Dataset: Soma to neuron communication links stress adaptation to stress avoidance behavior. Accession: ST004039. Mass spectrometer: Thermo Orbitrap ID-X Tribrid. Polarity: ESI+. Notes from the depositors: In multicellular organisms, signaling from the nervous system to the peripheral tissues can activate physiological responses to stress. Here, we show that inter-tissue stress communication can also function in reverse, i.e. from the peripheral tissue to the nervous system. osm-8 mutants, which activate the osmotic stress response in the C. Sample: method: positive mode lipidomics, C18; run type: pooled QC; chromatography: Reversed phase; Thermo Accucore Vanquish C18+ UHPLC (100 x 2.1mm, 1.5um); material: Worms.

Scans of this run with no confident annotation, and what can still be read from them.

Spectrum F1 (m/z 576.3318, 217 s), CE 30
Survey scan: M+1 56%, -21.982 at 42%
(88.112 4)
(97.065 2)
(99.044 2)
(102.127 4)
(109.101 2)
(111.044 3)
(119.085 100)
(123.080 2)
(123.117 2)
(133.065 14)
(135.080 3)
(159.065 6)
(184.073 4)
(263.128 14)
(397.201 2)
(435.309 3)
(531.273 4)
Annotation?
By mass alone: 159.065 C7H11O4+, 119.085 C9H11+.

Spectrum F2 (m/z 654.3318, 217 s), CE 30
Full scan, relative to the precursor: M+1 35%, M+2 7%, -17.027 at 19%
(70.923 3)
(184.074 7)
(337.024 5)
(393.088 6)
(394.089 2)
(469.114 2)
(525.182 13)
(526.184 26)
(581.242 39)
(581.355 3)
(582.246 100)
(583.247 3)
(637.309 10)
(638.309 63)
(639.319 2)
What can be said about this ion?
Likely formula C33H50O8P2 ([M+NH4]+, ion C33H54NO8P2+).

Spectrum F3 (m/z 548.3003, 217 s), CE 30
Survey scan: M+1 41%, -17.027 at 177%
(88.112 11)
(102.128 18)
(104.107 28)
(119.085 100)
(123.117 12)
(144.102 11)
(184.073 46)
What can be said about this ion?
Formula candidates: C33H42NO6+, score 0.86. If C33H42NO6+: peaks explained: 144.102 C7H14NO2+, 123.117 C9H15+, 119.085 C9H11+, 104.107 C5H14NO+, 102.128 C6H16N+, 88.112 C5H14N+.

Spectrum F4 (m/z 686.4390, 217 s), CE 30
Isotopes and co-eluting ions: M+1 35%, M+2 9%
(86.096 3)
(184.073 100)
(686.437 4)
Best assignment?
Probably PS O-30:4, C36H64NO9P, as [M+H]+.
Peaks:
  184.073 C5H15NO4P+
  686.437 C36H65NO9P+ (precursor)

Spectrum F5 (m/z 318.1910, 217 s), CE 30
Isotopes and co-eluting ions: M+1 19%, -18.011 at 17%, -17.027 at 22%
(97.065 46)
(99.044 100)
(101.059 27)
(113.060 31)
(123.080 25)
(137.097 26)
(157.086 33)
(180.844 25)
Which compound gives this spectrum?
Best ion formula, uncertain: C15H28NO6+.
Peaks:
  97.065 C6H9O+
  99.044 C5H7O2+
  101.059 C5H9O2+
  113.060 C6H9O2+
  123.080 C8H11O+
  157.086 C8H13O3+

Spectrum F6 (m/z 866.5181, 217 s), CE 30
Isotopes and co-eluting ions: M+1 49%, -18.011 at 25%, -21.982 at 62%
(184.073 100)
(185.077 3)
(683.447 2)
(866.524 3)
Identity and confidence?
Best ion formula, uncertain: C46H77NO12P+.
Structure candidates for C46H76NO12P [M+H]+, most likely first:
  CCC=CCC(O)C=CC=CC=CC=CC(O)C(O)CCCC(=O)OCC(COP(=O)([O-])OCC[N+](C)(C)C)OC(=O)CCCCCCCCc1oc(CCC)c(C)c1C (22%)
  CCC=CCC(O)C=CC=CC=CC=CC(O)C(O)CCCC(=O)OC(COC(=O)CCCCCCCCc1oc(CCC)c(C)c1C)COP(=O)([O-])OCC[N+](C)(C)C (20%)
  something else (58%)
Peaks:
  184.073 C5H15NO4P+
  866.524 C46H77NO12P+ (precursor)

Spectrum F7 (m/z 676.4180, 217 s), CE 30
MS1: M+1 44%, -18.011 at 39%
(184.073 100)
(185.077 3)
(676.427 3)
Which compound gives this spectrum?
Likely formula C34H62NO10P ([M+H]+, ion C34H63NO10P+).
Peaks:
  184.073 C5H15NO4P+

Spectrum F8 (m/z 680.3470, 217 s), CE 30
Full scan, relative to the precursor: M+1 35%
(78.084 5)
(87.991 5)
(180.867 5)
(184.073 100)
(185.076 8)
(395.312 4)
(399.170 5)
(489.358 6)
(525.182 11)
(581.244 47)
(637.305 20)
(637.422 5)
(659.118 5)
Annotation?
Formula candidates: C39H49F3N3O2S+, score 0.26.

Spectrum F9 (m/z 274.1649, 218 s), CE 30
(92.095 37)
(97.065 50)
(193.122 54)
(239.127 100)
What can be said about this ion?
Best ion formula, uncertain: C13H24NO5+. The spectrum may be mixed.
Peaks:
  97.065 C6H9O+
  193.122 C12H17O2+
  239.127 C13H19O4+

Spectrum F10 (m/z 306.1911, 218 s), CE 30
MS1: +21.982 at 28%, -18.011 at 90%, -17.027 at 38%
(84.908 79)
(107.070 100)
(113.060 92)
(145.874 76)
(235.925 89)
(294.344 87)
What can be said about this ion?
Best ion formula, uncertain: C14H28NO6+. This scan alone may not settle the call.

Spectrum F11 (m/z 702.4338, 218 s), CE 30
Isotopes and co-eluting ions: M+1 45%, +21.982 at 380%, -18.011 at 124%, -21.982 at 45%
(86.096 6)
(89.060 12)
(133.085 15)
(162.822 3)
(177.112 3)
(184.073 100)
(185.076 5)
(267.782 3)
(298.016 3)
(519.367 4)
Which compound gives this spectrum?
Tentatively the lipid PS 30:3 (C36H64NO10P, [M+H]+).
Peaks:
  86.096 C5H12N+
  184.073 C5H15NO4P+
  519.367 C31H51O6+

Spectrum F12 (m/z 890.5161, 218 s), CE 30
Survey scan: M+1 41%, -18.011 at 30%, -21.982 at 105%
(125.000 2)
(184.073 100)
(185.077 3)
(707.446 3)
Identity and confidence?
Best ion formula, uncertain: C46H78NNaO12P+. This ion alone may not settle the call.

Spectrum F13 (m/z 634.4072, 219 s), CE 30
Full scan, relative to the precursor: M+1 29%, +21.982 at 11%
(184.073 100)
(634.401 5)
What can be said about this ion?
Tentatively the lipid PS 26:0 (C32H62NO10P, [M+H-H2O]+).
Peaks:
  184.073 C5H15NO4P+
  634.401 C32H61NO9P+ (precursor)

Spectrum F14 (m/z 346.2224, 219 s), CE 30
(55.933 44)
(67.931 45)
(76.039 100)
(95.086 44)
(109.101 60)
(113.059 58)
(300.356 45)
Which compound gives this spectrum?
Best ion formula, uncertain: C17H32NO6+. The spectrum may be mixed.
Peaks:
  76.039 C2H6NO2+
  95.086 C7H11+
  109.101 C8H13+
  113.059 C6H9O2+

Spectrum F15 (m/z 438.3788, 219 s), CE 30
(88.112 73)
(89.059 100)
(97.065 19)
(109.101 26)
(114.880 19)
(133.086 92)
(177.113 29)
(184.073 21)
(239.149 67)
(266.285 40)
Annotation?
Best ion formula, uncertain: C23H52NO6+. The spectrum may be mixed.
Peaks:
  97.065 C6H9O+
  109.101 C8H13+
  239.149 C10H23O6+

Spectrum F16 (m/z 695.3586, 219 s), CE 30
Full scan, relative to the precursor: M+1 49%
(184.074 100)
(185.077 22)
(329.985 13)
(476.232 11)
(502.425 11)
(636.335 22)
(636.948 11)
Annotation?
Best ion formula, uncertain: C35H57N2O8P2+. This ion alone may not settle the call.
Peaks:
  184.074 C5H15NO4P+
  476.232 C22H40NO6P2+
  502.425 C32H56NO3+
  636.335 C34H54O7P2+•

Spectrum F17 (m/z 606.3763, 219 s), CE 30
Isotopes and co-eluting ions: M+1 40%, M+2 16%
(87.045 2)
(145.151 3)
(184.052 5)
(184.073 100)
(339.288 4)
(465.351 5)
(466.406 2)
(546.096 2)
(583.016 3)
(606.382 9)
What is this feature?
Likely formula C30H56NO9P ([M+H]+, ion C30H57NO9P+). Class: Glycerophospholipids.
Peaks:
  184.073 C5H15NO4P+
  339.288 C21H39O3+
  606.382 C30H57NO9P+ (precursor)

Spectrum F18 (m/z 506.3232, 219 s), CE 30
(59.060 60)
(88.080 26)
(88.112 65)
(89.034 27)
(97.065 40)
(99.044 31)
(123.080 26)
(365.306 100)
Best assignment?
Tentatively the lipid LPE 20:2 (C25H48NO7P, [M+H]+). This scan alone may not settle the call. The spectrum may be mixed.
Peaks:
  88.112 C5H14N+
  97.065 C6H9O+
  99.044 C5H7O2+
  123.080 C8H11O+

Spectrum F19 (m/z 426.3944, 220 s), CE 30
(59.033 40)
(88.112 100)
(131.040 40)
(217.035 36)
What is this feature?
Best ion formula, uncertain: C26H52NO3+. This scan alone may not settle the call. Some main peaks are unassigned, so the spectrum may be mixed. The spectrum may be mixed.
